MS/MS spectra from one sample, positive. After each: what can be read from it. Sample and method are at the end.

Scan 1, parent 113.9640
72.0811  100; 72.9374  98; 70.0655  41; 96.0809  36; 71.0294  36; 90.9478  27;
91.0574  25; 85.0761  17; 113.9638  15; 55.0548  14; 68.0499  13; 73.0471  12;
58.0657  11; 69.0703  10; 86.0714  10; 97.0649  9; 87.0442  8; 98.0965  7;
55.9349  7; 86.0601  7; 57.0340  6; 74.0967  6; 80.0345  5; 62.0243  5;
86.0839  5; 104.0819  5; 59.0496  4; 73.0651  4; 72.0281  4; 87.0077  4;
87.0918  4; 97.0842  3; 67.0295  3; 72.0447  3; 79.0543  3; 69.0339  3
Probably not a sample metabolite as such: iron adduct ion, FeC2H4NO+. This scan alone may not settle the call. tR 143 s.

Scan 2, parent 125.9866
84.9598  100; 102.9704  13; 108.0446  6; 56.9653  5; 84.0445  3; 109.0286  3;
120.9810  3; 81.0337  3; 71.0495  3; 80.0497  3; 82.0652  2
Probably not a sample metabolite as such: calcium adduct ion, CaC3H4NO2+. tR 144 s.

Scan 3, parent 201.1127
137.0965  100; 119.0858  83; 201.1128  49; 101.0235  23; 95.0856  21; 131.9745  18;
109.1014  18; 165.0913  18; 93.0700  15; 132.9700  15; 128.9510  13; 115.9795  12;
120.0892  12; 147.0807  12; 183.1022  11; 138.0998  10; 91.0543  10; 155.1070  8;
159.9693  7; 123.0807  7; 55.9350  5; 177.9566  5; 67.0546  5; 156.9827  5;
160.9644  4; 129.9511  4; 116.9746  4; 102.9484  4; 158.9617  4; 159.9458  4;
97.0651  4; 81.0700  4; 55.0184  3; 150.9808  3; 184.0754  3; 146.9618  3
C10H17O4+; most likely C10H16O4 as [M+H]+. No structure assigned. tR 145 s.
Peak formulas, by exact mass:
- 201.1128 = C10H17O4+ (precursor)
- 183.1022 = C10H15O3+ loss of H2O
- 165.0913 = C10H13O2+ loss of 2 H2O
- 155.1070 = C9H15O2+ loss of CH2O2
- 147.0807 = C10H11O+ loss of 3 H2O
- 137.0965 = C9H13O+ loss of CH2O2 + H2O
- 123.0807 = C8H11O+ loss of C2H6O3
- 119.0858 = C9H11+ loss of CH6O4
- 109.1014 = C8H13+ loss of C2H4O4
- 101.0235 = C4H5O3+
- 95.0856 = C7H11+
- 93.0700 = C7H9+
- 91.0543 = C7H7+
- 67.0546 = C5H7+

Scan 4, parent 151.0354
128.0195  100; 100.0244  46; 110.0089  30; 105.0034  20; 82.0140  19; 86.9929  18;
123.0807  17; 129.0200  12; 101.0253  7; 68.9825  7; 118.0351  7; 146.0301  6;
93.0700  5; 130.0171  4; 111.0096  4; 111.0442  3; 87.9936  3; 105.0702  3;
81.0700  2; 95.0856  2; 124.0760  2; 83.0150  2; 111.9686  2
Probably not a sample metabolite as such: magnesium adduct ion, MgC5H7N2O2+. tR 148 s.

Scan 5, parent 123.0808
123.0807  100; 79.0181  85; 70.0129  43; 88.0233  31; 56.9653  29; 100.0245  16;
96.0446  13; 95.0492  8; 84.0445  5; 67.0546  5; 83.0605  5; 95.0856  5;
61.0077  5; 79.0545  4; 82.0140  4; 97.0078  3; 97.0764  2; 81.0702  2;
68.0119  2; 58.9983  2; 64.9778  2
C8H11O+; most likely C8H10O as [M+H]+. No structure assigned. tR 148 s.

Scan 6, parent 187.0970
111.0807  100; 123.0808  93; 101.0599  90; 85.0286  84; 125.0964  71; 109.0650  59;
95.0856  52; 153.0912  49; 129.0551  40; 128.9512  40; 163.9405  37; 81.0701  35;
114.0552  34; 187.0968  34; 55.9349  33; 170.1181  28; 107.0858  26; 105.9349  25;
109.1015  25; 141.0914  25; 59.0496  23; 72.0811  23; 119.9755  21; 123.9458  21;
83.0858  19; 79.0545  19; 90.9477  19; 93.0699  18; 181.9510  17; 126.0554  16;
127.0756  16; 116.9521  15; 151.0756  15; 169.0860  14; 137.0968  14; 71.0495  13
Best ion formula, uncertain: C9H15O4+. tR 152 s.
Peak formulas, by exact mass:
- 187.0968 = C9H15O4+ (precursor)
- 169.0860 = C9H13O3+ loss of H2O
- 151.0756 = C9H11O2+ loss of 2 H2O
- 141.0914 = C8H13O2+ loss of CH2O2
- 129.0551 = C6H9O3+ loss of C3H6O
- 127.0756 = C7H11O2+ loss of C2H4O2
- 125.0964 = C8H13O+ loss of CH2O3
- 123.0808 = C8H11O+ loss of CH2O2 + H2O
- 111.0807 = C7H11O+ loss of C2H4O3
- 109.1015 = C8H13+ loss of CH2O4
- 109.0650 = C7H9O+ loss of C2H6O3
- 107.0858 = C8H11+ loss of CH4O4
- 101.0599 = C5H9O2+ loss of C4H6O2
- 95.0856 = C7H11+ loss of C2H4O4
- 93.0699 = C7H9+ loss of C2H6O4
- 85.0286 = C4H5O2+
- 83.0858 = C6H11+
- 81.0701 = C6H9+
- 79.0545 = C6H7+
- 71.0495 = C4H7O+
- 59.0496 = C3H7O+

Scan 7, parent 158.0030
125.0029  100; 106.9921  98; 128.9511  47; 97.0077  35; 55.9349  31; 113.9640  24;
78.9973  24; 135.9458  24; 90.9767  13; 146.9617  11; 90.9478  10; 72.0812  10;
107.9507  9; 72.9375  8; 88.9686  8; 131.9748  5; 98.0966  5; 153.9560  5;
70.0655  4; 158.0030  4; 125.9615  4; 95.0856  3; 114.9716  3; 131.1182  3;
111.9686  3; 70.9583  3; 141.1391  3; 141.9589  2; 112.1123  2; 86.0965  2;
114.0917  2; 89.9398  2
No annotation. tR 152 s.

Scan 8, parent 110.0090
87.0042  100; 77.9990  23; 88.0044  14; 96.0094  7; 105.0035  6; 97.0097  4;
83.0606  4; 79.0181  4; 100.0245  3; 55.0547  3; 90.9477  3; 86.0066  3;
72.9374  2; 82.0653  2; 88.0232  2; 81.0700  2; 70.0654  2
Probably not a sample metabolite as such: magnesium adduct ion, MgC3H4NO2+. tR 152 s.

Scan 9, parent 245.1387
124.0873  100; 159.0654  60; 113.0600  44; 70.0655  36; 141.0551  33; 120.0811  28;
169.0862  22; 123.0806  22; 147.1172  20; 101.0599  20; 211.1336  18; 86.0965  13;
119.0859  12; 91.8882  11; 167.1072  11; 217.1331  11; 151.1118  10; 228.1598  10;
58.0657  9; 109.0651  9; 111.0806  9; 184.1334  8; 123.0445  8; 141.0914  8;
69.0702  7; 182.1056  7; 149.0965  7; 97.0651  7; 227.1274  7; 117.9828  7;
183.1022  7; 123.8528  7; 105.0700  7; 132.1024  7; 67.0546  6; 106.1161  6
Fragments with one fitting formula: 167.1072 C10H15O2+, 159.0654 C7H11O4+, 151.1118 C10H15O+, 141.0914 C8H13O2+, 141.0551 C7H9O3+, 124.0873 C6H10N3+, 123.0806 C8H11O+, 120.0811 C8H10N+, 113.0600 C6H9O2+, 111.0806 C7H11O+, 109.0651 C7H9O+, 101.0599 C5H9O2+, 97.0651 C6H9O+, 86.0965 C5H12N+, 70.0655 C4H8N+, 69.0702 C5H9+, 67.0546 C5H7+, 58.0657 C3H8N+. tR 159 s.

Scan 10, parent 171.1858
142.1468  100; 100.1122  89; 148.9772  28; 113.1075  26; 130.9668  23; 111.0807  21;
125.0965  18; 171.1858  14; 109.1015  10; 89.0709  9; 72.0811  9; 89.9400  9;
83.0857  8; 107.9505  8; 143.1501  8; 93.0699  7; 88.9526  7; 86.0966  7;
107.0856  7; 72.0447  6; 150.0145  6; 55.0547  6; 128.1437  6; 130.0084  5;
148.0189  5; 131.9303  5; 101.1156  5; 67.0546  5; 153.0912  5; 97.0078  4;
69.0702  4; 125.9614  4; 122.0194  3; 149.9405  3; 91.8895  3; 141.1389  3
C10H23N2+; most likely C10H22N2 as [M+H]+. No structure assigned. tR 161 s.
Possible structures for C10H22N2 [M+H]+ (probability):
- 0.17 N,N,N',N'-tetraethylethene-1,2-diamine, CCN(C=CN(CC)CC)CC
- 0.83 none of these
Peak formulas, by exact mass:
- 171.1858 = C10H23N2+ (precursor)
- 128.1437 = C8H18N+ loss of C2H5N
- 113.1075 = C6H13N2+ loss of C4H10
- 100.1122 = C6H14N+ loss of C4H9N
- 93.0699 = C7H9+ loss of C3H14N2
- 86.0966 = C5H12N+ loss of C5H11N
- 83.0857 = C6H11+ loss of C4H12N2
- 72.0811 = C4H10N+ loss of C6H13N
- 67.0546 = C5H7+
- 55.0547 = C4H7+

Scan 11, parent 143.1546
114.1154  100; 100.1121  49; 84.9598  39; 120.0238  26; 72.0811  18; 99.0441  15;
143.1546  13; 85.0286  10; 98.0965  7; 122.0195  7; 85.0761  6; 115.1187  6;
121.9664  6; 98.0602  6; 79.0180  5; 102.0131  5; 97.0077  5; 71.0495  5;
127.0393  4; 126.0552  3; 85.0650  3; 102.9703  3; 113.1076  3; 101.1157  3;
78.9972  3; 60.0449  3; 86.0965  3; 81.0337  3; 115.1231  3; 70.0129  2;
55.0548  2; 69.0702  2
C8H19N2+; most likely C8H18N2 as [M+H]+. No structure assigned. tR 162 s.
Peak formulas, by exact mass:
- 143.1546 = C8H19N2+ (precursor)
- 100.1121 = C6H14N+ loss of C2H5N
- 98.0965 = C6H12N+ loss of C2H7N
- 85.0761 = C4H9N2+ loss of C4H10
- 72.0811 = C4H10N+ loss of C4H9N

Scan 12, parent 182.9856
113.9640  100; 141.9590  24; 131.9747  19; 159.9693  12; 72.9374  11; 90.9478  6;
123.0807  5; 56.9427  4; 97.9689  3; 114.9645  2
Likely inorganic or metal-containing ion. tR 163 s.

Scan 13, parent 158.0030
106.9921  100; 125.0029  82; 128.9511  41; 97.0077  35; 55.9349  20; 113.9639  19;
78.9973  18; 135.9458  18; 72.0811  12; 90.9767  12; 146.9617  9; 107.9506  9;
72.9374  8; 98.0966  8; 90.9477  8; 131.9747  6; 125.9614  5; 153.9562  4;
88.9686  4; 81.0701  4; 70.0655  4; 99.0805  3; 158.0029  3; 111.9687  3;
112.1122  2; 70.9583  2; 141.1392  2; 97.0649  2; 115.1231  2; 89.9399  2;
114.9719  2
No confident match or formula. tR 167 s.

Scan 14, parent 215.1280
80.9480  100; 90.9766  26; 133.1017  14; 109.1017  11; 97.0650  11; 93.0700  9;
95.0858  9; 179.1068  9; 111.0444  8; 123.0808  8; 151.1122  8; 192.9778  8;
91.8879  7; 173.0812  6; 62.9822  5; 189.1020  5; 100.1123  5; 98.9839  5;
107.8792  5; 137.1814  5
Composition C11H19O4+; not identified further. This scan alone may not settle the call. Some main peaks are unassigned, so the spectrum may be mixed. tR 168 s.

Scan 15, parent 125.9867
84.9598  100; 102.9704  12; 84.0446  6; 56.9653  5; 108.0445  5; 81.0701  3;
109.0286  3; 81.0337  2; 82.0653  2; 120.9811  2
Probably not a sample metabolite as such: calcium adduct ion, CaC3H4NO2+. tR 175 s.

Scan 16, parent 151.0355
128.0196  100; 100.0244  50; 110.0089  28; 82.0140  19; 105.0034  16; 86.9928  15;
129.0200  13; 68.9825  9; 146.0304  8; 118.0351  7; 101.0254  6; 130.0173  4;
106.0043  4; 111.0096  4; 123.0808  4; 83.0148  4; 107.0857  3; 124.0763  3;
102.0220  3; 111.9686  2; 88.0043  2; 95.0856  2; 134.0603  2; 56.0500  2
Probably not a sample metabolite as such: magnesium adduct ion, MgC5H7N2O2+. tR 177 s.

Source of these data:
Organism: Homo sapiens
Acquired on: Q Exactive
Study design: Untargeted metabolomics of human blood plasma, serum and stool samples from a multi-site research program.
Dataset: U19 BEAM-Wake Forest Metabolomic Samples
